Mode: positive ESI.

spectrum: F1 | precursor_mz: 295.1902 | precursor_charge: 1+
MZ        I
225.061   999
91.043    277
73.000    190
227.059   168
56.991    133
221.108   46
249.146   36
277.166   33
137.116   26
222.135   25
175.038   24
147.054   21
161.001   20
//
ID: Likely siloxane background ion. This scan alone may not settle the call. It comes off at 39.3 min.

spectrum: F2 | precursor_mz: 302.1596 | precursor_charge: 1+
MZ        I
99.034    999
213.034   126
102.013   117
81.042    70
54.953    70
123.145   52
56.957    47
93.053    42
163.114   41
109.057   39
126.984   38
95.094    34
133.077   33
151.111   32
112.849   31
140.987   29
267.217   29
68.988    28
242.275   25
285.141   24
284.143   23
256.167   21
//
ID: Composition C14H24NO6+; not identified further. This scan alone may not settle the call. Some main peaks are unassigned, so the spectrum may be mixed. It comes off at 39.3 min.

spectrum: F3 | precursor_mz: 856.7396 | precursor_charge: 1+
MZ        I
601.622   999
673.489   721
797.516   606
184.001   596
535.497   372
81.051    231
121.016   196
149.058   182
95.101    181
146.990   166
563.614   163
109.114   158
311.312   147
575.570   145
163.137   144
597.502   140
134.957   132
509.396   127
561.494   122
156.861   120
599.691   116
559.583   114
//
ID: Ion formula probably C54H98NO6+. It comes off at 39.3 min.

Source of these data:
Species: Homo sapiens
Instrument: Orbitrap Eclipse
Preparation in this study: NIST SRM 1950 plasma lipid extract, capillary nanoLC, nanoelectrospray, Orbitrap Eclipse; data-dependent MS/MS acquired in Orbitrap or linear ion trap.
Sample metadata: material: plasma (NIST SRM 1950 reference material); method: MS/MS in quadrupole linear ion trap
Study: Maximizing MS/MS Acquisition for Lipidomics Using Capillary Separation and Orbitrap Tribrid Mass Spectrometer
Tags: lipidomics, nanoLC, tribrid instrument
MassIVE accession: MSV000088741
